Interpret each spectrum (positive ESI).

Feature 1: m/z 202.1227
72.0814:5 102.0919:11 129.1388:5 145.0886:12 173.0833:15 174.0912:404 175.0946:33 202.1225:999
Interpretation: [M+H]+ of C13H15NO; best candidate, uncertain: 6-ethoxy-2,4-dimethylquinoline, CCOc1ccc2nc(C)cc(C)c2c1. (p = 0.66). tR 1049 s.
Candidates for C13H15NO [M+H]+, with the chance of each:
  6-ethoxy-2,4-dimethylquinoline, CCOc1ccc2nc(C)cc(C)c2c1, p=66%
  other, p=34%
Fragment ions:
  174.0912: C11H12NO+
  202.1225: C13H16NO+ precursor

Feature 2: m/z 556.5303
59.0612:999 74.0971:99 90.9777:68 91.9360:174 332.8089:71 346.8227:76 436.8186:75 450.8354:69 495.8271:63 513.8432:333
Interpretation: Best ion formula, uncertain: C34H70NO4+. The call may need more than this one scan. Much of the strong signal is not assigned to this ion. tR 1038 s.

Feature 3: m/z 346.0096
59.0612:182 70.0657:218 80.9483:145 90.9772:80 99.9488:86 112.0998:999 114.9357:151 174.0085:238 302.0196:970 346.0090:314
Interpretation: Probably not a sample metabolite as such: iron adduct ion, FeC10H14N2O8+. (p = 0.72). tR 1041 s.

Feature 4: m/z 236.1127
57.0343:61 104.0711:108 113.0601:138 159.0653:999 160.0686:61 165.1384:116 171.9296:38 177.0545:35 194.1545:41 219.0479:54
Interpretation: Likely triacetin, CC(=O)OCC(COC(C)=O)OC(C)=O or a close isomer (C9H14O6, [M+NH4]+). (p = 0.83). tR 1044 s.
Candidates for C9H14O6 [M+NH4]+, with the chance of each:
  triacetin, CC(=O)OCC(COC(C)=O)OC(C)=O, p=41%
  1,1-diacetyloxypropan-2-yl acetate, CC(=O)OC(C)C(OC(C)=O)OC(C)=O, p=4%
  other, p=55%
Fragment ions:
  57.0343: C3H5O+
  113.0601: C6H9O2+
  159.0653: C7H11O4+

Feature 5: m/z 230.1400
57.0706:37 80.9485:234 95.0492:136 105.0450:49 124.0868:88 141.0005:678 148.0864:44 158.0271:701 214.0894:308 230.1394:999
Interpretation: Best ion formula, uncertain: C12H16N5+. The call may need more than this one scan. Much of the strong signal is not assigned to this ion. tR 1041 s.

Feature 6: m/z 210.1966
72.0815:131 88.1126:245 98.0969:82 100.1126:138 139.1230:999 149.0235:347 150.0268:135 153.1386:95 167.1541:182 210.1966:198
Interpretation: Best ion formula, uncertain: C12H24N3+. (p = 0.57). tR 1038 s.
Fragment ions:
  72.0815: C4H10N+
  88.1126: C5H14N+
  98.0969: C6H12N+
  100.1126: C6H14N+
  139.1230: C8H15N2+
  153.1386: C9H17N2+
  167.1541: C10H19N2+
  210.1966: C12H24N3+ precursor

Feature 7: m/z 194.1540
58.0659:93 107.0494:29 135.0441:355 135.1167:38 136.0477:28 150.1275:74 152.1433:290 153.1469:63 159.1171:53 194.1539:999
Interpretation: Best ion formula, uncertain: C12H20NO+. (p = 0.70). tR 1042 s.
Fragment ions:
  58.0659: C3H8N+
  107.0494: C7H7O+
  135.1167: C10H15+
  150.1275: C10H16N+
  152.1433: C10H18N+
  159.1171: C12H15+
  194.1539: C12H20NO+ precursor

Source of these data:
Organism or sample type: Homo sapiens
Sample metadata: extract: chloroform/methanol (2:1); material: plasma
Title: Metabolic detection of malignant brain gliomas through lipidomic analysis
Tags: Malignant brain gliomas, Lipidomics
